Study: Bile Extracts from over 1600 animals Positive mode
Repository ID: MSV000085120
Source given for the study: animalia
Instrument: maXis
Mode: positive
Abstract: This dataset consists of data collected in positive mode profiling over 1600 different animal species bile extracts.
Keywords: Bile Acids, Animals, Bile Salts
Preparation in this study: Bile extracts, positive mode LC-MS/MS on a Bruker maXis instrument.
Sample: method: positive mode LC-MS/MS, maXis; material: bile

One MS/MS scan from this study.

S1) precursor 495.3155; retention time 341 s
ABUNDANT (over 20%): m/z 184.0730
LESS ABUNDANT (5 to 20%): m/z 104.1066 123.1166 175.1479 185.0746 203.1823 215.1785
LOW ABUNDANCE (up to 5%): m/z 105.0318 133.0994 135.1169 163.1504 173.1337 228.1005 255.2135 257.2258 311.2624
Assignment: Tentative composition C23H48N2O7P+. Another ion of the same compound would help confirm this. (p = 0.58)
